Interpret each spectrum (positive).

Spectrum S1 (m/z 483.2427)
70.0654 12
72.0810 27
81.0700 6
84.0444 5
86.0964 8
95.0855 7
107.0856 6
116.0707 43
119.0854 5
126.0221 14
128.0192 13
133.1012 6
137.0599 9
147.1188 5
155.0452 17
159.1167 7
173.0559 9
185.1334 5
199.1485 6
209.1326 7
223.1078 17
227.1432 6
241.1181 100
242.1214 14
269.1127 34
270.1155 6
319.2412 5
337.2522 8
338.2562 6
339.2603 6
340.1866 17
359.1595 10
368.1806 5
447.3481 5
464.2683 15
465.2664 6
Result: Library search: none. No formula scored well. Small ions: 159.1167 C12H15+, 133.1012 C10H13+, 119.0854 C9H11+, 116.0707 C5H10NO2+, 107.0856 C8H11+, 95.0855 C7H11+, 86.0964 C5H12N+, 84.0444 C4H6NO+, 81.0700 C6H9+, 72.0810 C4H10N+, 70.0654 C4H8N+. It comes off at 3.3 min.

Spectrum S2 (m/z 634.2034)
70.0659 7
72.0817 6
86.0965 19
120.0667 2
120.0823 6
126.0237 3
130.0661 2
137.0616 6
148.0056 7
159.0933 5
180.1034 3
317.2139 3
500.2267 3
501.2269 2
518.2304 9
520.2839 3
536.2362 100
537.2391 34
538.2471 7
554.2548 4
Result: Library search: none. No formula scored well. Small ions: 86.0965 C5H12N+, 72.0817 C4H10N+, 70.0659 C4H8N+. It comes off at 3.3 min.

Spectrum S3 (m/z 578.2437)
70.0655 10 C4H8N+
81.0700 8 C6H9+
86.0964 12 C5H12N+
93.0708 6 C7H9+
95.0864 8 C7H11+
100.0757 17 C5H10NO+
107.0856 15 C8H11+
109.1025 7 C8H13+
119.0857 10 C9H11+
126.0221 94 C2H8NO3S+
131.0872 7
133.1013 9 C10H13+
145.1014 11 C11H13+
147.1171 8 C11H15+
157.1013 9 C12H13+
159.1188 19
183.1200 7 C11H19S+
185.1327 7 C14H17+
187.1486 7 C14H19+
199.1484 15 C15H19+
208.0643 24 C7H14NO4S+
209.1329 30 C16H17+
211.1480 12 C16H19+
213.1640 27 C16H21+
225.1646 8 C17H21+
227.1428 24 C16H19O+
227.1789 13 C17H23+
229.1581 8 C16H21O+
241.1950 10 C18H25+
319.2413 33 C24H31+
320.2454 11
337.2522 71 C24H33O+
338.2556 23
448.3432 16
462.2674 100
463.2709 28
Result: [M+H-H2O]+ of C26H45NO10S2; a weak lead is 3-Sulfocholyltaurine, CC(CCC(=O)NCCS(=O)(=O)O)C1CCC2C3C(O)CC4CC(OS(=O)(=O)O)CCC4(C)C3CC(O)C12C or something close to it. Likely class: Steroids and steroid derivatives. Estimated probability 0.52. It comes off at 3.3 min.
Candidates, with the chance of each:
  3-Sulfocholyltaurine, CC(CCC(=O)NCCS(=O)(=O)O)C1CCC2C3C(O)CC4CC(OS(=O)(=O)O)CCC4(C)C3CC(O)C12C as [M+H-H2O]+, p=0.20
  CC(CCC(=O)NCCS(=O)(=O)O)C1CCC2C3C(OS(=O)(=O)O)CC4CC(O)CCC4(C)C3CC(O)C12C as [M+H-H2O]+, p=0.07
  CC(CCC(=O)NCCS(=O)(=O)O)C1CCC2C3C(O)C=C4CC(OS(=O)(=O)O)CCC4(C)C3CCC12C as [M+H]+, p=0.06
  other, p=0.67

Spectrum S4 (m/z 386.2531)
70.0654 36
81.0708 34 C6H9+
86.0964 61
93.0699 40 C7H9+
95.0857 43 C7H11+
105.0711 35 C8H9+
107.0491 36 C7H7O+
107.0856 86 C8H11+
109.1013 43 C8H13+
119.0856 38 C9H11+
121.1013 37 C9H13+
126.0236 40
131.0872 29
133.1030 26
145.1014 42 C11H13+
147.0808 60 C10H11O+
147.1171 33 C11H15+
149.0963 94 C10H13O+
157.1031 26
159.1190 32
167.1092 25
171.1193 25
199.1513 25
229.1619 35
251.1791 29 C19H23+
261.1529 28
269.1896 69 C19H25O+
275.1634 53 C17H23O3+
287.2041 27
302.1616 24 C14H24NO6+ loss of C6H12
315.1949 93 C20H27O3+ loss of H9NO3
316.1982 36
333.2150 39
351.2322 68
369.2418 100
370.1752 25
Result: Best ion formula, uncertain: C20H36NO6+. Estimated probability 0.76. It comes off at 3.2 min.

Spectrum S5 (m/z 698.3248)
70.0655 5 C4H8N+
86.0973 4
120.0823 3
122.0979 3
132.0809 4 C9H10N+
137.0616 3
180.1020 18 C10H14NO2+
225.1388 12
255.1526 3
257.1651 5 C16H21N2O+
271.1432 9
274.1026 3
283.1434 27
284.1500 12
285.0938 3
285.1584 7
287.1053 5
299.1435 5
301.1539 25
302.1581 6
303.1693 9 C17H23N2O3+
325.1547 16
326.1641 3
378.1562 4
390.1553 3
408.1582 12
409.1700 3
410.1814 4
450.0810 3
450.1696 100
451.1735 35
452.1715 6
573.2385 14
574.2422 10
575.2514 5
698.3215 21 C35H48N5O8S+ (precursor)
Result: C35H48N5O8S+; most likely C35H47N5O8S as [M+H]+. No structure assigned. Likely class: Tetrapyrroles and derivatives. Estimated probability 0.85. It comes off at 3.2 min.

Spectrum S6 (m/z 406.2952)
81.0699 5 C6H9+
93.0698 3 C7H9+
95.0855 5 C7H11+
105.0698 5 C8H9+
107.0855 5 C8H11+
109.1012 3 C8H13+
119.0856 3 C9H11+
121.1012 4 C9H13+
131.0856 3 C10H11+
133.1012 6 C10H13+
135.1169 4 C10H15+
145.1012 5 C11H13+
147.1168 6 C11H15+
157.1011 6 C12H13+
159.1167 8 C12H15+
161.1324 4 C12H17+
167.1065 5 C10H15O2+
169.0864 3 C9H13O3+
173.1325 4 C13H17+
175.1117 2 C12H15O+
179.1066 9 C11H15O2+
185.1325 3 C14H17+
199.1482 3 C15H19+
201.1641 4 C15H21+
253.1944 3
255.2100 3 C19H27+
283.2408 3 C21H31+
311.2364 3 C22H31O+ loss of C2H9NO3
335.2363 4 C24H31O+ loss of H9NO3
353.2472 14 C24H33O2+ loss of 2 H2O + NH3
354.2508 3
370.2754 5 C24H36NO2+ loss of 2 H2O
371.2565 7 C24H35O3+ loss of H2O + NH3
388.2846 39 C24H38NO3+ loss of H2O
389.2879 12
406.2951 100 C24H40NO4+ (precursor)
Result: C24H40NO4+; most likely C24H39NO4 as [M+H]+. No structure assigned. Estimated probability 0.74. It comes off at 3.4 min.
Candidates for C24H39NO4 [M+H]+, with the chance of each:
  CC(CCC(=O)O)C1CCC2C3C(=NO)CC4CC(O)CCC4(C)C3CCC12C, p=0.13
  CC(CCC(=O)O)C1CCC2C3NC(=O)CC4CC(O)CCC4(C)C3CCC12C, p=0.10
  CC(CCC(=O)O)C1CCC2C3CCC4CC(O)CCC4(C)C3CC(=O)NC12C, p=0.06
  CC(CCC(=O)O)C1CCC2C3C(N)C(=O)C4CC(O)CCC4(C)C3CCC12C (in silico), p=0.06
  CC(CCC(=O)O)C1CCC2C1(C)CCC1C3(C)CCC(O)CC3CC(=O)C12N, p=0.04
  other, p=0.61

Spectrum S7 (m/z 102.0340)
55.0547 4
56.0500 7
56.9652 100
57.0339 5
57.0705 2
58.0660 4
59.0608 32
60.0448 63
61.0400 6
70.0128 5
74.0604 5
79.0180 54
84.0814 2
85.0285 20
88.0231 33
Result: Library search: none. No formula scored well. It comes off at 3.3 min.

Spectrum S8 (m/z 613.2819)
107.0854 4
121.1012 3
126.0220 47 C2H8NO3S+
133.1013 3
145.1012 4
147.1169 3
157.1011 3
159.1168 8 C12H15+
161.1323 3
171.1167 3
185.1326 4 C14H17+
199.1483 9 C15H19+
208.0638 16 C7H14NO4S+
209.1325 19
210.1359 3
211.1484 4
213.1638 9 C16H21+
223.1480 3
225.1637 4
227.1431 18 C16H19O+
227.1781 8 C17H23+
228.1464 3
229.1587 3
241.1949 5 C18H25+
319.2414 28
320.2446 7
337.2519 53
338.2552 16
462.2673 100
463.2705 35
464.2684 6
480.2780 30
481.2812 11
498.2885 17 C23H48NO6S2+
499.2915 6
516.2993 5 C26H46NO7S+ loss of H3NO3S
Result: [M+NH4]+ of C26H45NO10S2; a weak lead is 3-Sulfocholyltaurine, CC(CCC(=O)NCCS(=O)(=O)O)C1CCC2C3C(O)CC4CC(OS(=O)(=O)O)CCC4(C)C3CC(O)C12C or something close to it. Estimated probability 0.52. It comes off at 3.3 min.
Candidates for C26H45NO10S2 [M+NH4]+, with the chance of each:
  3-Sulfocholyltaurine, CC(CCC(=O)NCCS(=O)(=O)O)C1CCC2C3C(O)CC4CC(OS(=O)(=O)O)CCC4(C)C3CC(O)C12C, p=0.28
  CC(CCC(=O)NCCS(=O)(=O)O)C1CCC2C3C(OS(=O)(=O)O)CC4CC(O)CCC4(C)C3CC(O)C12C, p=0.14
  CC(CCC(=O)NCCS(=O)(=O)O)C1CCC2C3C(O)CC4CC(O)CCC4(C)C3CC(OS(=O)(=O)O)C12C (in silico), p=0.03
  other, p=0.55

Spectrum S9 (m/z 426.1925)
55.0547 2
81.0700 3
86.0965 2
93.0699 4 C7H9+
95.0856 3
97.1012 5 C7H13+
107.0855 3
109.1012 4 C8H13+
121.1012 3
125.0961 5 C8H13O+
126.0221 14 C2H8NO3S+
137.0963 4
149.0963 9 C10H13O+
165.0910 100 C10H13O2+
166.0946 11
177.0911 8 C11H13O2+
189.0911 6 C12H13O2+
191.1071 4
199.1119 2
203.1070 17 C13H15O2+
204.1135 3
205.1226 7 C13H17O2+
208.0638 8 C7H14NO4S+
217.1253 2
227.1430 3
255.1738 3
273.1525 4 C14H25O3S+
273.1888 5 C15H29O2S+
283.1685 14 C19H23O2+
284.1725 3
301.1790 22 C19H25O3+
302.1823 5
426.1949 10 C21H32NO6S+ (precursor)
Result: C21H32NO6S+; most likely C21H31NO6S as [M+H]+. No structure assigned. Estimated probability 0.83. It comes off at 3.4 min.

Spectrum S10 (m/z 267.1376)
95.0855 2
107.0492 100 C7H7O+
108.0525 8
121.0649 10 C8H9O+
133.0650 31 C9H9O+
134.0684 3
135.0809 4 C9H11O+
145.0650 3
147.0806 19 C10H11O+
148.0842 2
159.0805 16 C11H11O+
160.0840 2
161.0958 2
173.0961 7 C12H13O+ loss of C6H6O
267.1376 24 C18H19O2+ (precursor)
Result: C18H19O2+; most likely C18H18O2 as [M+H]+. No structure assigned. Estimated probability 0.78. It comes off at 3.3 min.
Candidates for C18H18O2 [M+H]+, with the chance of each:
  4b,5,6,10b,11,12-hexahydrochrysene-2,8-diol, Oc1ccc2c(c1)CCC1c3ccc(O)cc3CCC21, p=0.08
  Oc1ccc2c(c1)CCC1(C2)Cc2ccc(O)cc2C1, p=0.05
  Oc1ccc2c(c1)CC1(CC2)Cc2ccc(O)cc2C1, p=0.04
  other, p=0.83

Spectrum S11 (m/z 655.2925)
70.0659 7 C4H8N+
72.0816 5 C4H10N+
86.0965 17 C5H12N+
95.0858 3
107.0865 5 C8H11+
120.0809 10 C8H10N+
121.1023 5 C9H13+
126.0221 37 C2H8NO3S+
136.0775 4
137.0613 2
145.1032 5
159.0934 5
159.1189 7
171.1177 4
180.1048 5 C7H18NO2S+
185.1344 4
199.1513 7 C12H23S+
208.0639 13 C7H14NO4S+
209.1328 15
211.1500 4
213.1645 8 C16H21+
225.1663 4
227.1435 17 C16H19O+
227.1827 6 C14H27S+
229.1615 2
241.1986 4 C15H29S+
319.2415 24
320.2501 6
337.2520 48
338.2574 11
462.2673 100
463.2702 26
464.2777 5
480.2781 28
481.2890 7
498.2965 5
Result: C28H51N2O11S2+; most likely C28H47NO11S2 as [M+NH4]+. No structure assigned. Estimated probability 0.75. It comes off at 3.4 min.

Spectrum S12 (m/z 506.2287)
70.0653 12 C4H8N+
81.0700 12 C6H9+
86.0965 19 C5H12N+
93.0708 9 C7H9+
95.0866 11 C7H11+
107.0494 10 C7H7O+
107.0867 11 C8H11+
108.0807 33 C7H10N+
109.1025 15 C8H13+
119.0855 10 C9H11+
120.0822 9
121.1012 13 C9H13+
125.0978 9
126.0223 14 C2H8NO3S+
126.0929 9
133.1013 11 C10H13+
137.0602 11 C8H9O2+
145.1010 13 C11H13+
147.1173 10 C11H15+
150.0914 84 C9H12NO+
159.1190 9 C9H19S+
163.0776 9
180.1020 21 C10H14NO2+
214.1227 49 C14H16NO+
256.1330 26
275.1060 51
275.1748 100 C16H23N2O2+
276.1781 22
287.1055 31 C12H19N2O4S+
293.1904 8 C13H29N2O3S+
339.2073 17 C13H31N4O4S+
380.1344 12
381.1466 32
381.2245 32 C16H33N2O8+
382.2200 10 C15H32N3O8+
412.1889 10
Result: Best ion formula, uncertain: C20H36N5O8S+. This spectrum alone may not be enough to confirm it. Estimated probability 0.50. It comes off at 3.3 min.

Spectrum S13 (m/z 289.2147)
69.0702 13 C5H9+
81.0700 28 C6H9+
93.0699 38 C7H9+
95.0854 33 C7H11+
105.0699 35 C8H9+
107.0855 17 C8H11+
109.1012 20 C8H13+
111.1169 28 C8H15+
119.0856 28 C9H11+
121.1012 15 C9H13+
123.1170 17 C9H15+
131.0856 21 C10H11+
133.1014 24 C10H13+
135.1168 15 C10H15+
143.0872 12
145.1014 25 C11H13+
147.1169 54 C11H15+
149.1325 19 C11H17+
157.1011 15 C12H13+
159.1167 21 C12H15+
161.1322 12 C12H17+
166.0863 100
171.1193 18
175.1117 11 C12H15O+
189.1275 97 C13H17O+
190.1312 17
197.1355 10
201.1276 57 C14H17O+ loss of C5H12O
207.1381 50 C13H19O2+ loss of C6H10
213.1636 14 C16H21+ loss of C3H8O2
219.1378 20 C14H19O2+ loss of C5H10
227.1429 22 C16H19O+ loss of C3H10O
229.1949 28 C17H25+ loss of C2H4O2
245.1533 27 C16H21O2+ loss of C3H8
253.1947 25 C19H25+ loss of 2 H2O
271.2047 44 C19H27O+ loss of H2O
Result: Best ion formula, uncertain: C19H29O2+. A better scan would help confirm this. Estimated probability 0.55. It comes off at 3.4 min.

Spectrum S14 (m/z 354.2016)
69.0702 9 C5H9+
70.0654 14 C4H8N+
81.0700 7 C6H9+
86.0965 24 C5H12N+
93.0698 5 C7H9+
95.0856 7 C7H11+
105.0701 4 C8H9+
107.0856 7 C8H11+
109.1012 5 C8H13+
111.1168 4
116.0707 81 C5H10NO2+
117.0747 4
119.0856 5 C9H11+
121.1012 4
126.0218 3
127.1117 4
131.0856 4
133.1012 5 C10H13+
135.1170 8 C10H15+
145.1012 5 C11H13+
147.1171 4
157.0982 7 C7H13N2O2+
159.1169 6 C12H15+
173.1325 3
183.1494 12 C10H19N2O+
185.1328 3
211.1444 100 C11H19N2O2+
212.1478 15
231.1385 3
267.1761 3
274.1795 9
290.2177 3
312.1949 22
313.1998 7
335.2260 4
354.2048 24 C17H28N3O5+ (precursor)
Result: C17H28N3O5+; most likely C17H27N3O5 as [M+H]+. No structure assigned. Estimated probability 0.73. It comes off at 3.4 min.

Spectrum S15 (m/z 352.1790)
81.0699 18 C6H9+
93.0698 12 C7H9+
95.0855 16 C7H11+
105.0698 11 C8H9+
107.0855 37 C8H11+
109.1012 21 C8H13+
119.0857 11 C9H11+
121.1013 19 C9H13+
126.0221 100 C2H8NO3S+
127.1119 32 C8H15O+
133.1015 12 C10H13+
137.0963 13 C9H13O+
145.1013 11 C11H13+
147.1167 12 C11H15+
149.0963 12 C10H13O+
153.0911 20 C9H13O2+
157.1011 13 C12H13+
159.1170 13 C12H15+
165.0909 11 C10H13O2+
167.1066 48 C10H15O2+
185.1328 11 C14H17+
211.1483 15
231.1378 30
259.1324 70
259.2097 13
260.1359 16
269.1899 11
271.2091 11
287.1997 19
289.1839 15
305.2099 26
306.1779 43
307.1881 12
317.2162 19
333.2047 11
334.1706 22 C15H28NO5S+ loss of H2O
Result: C15H30NO6S+; most likely C15H29NO6S as [M+H]+. No structure assigned. Estimated probability 0.81. It comes off at 3.3 min.
Candidates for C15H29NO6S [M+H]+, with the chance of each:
  O=C(O)CCCCCCCCCCCC(=O)NCCS(=O)(=O)O (in silico), p=0.16
  other, p=0.84

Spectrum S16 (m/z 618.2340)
70.0654 3
86.0965 4
137.0600 3
147.0788 2
148.0040 100
149.0083 2
149.9996 3
319.2474 2
337.2522 5
359.2343 5
360.2450 2
377.2523 3
395.2558 29
396.2595 8
484.2492 17
485.2527 5
502.2601 21
503.2622 7
520.2710 26 C26H43NNaO6S+ loss of H2O4S
521.2736 9
522.2687 2
538.2814 5 C26H45NNaO7S+ loss of SO3
Result: [M+Na]+ of C26H45NO10S2; a weak lead is 3-Sulfocholyltaurine, CC(CCC(=O)NCCS(=O)(=O)O)C1CCC2C3C(O)CC4CC(OS(=O)(=O)O)CCC4(C)C3CC(O)C12C or something close to it. Estimated probability 0.52. It comes off at 3.3 min.
Candidates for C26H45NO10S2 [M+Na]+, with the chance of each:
  3-Sulfocholyltaurine, CC(CCC(=O)NCCS(=O)(=O)O)C1CCC2C3C(O)CC4CC(OS(=O)(=O)O)CCC4(C)C3CC(O)C12C, p=0.14
  CC(CCC(=O)NCCS(=O)(=O)O)C1CCC2C3C(OS(=O)(=O)O)CC4CC(O)CCC4(C)C3CC(O)C12C, p=0.09
  CC(CCC(=O)NCCS(=O)(=O)O)C1CCC2C3C(OS(=O)(=O)O)C(O)C4CC(O)CCC4(C)C3CCC12C, p=0.07
  other, p=0.70

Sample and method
Organism: Mus musculus
Instrument: Q-Exactive
Preparation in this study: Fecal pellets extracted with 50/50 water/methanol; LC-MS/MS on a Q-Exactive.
Sample metadata: genotype: LDLR knockout; latitude and longitude as deposited: 32.84 N, 117.26 W; treatment: room air control; dose: 8 weeks; extract: 50/50 water/methanol; medium: high-fat diet; material: feces; setting: On counter; cage: 3; time: collection 11
Project: Mouse Fecal Metabolites
Keywords: Mouse, Fecal, Feces
Accession: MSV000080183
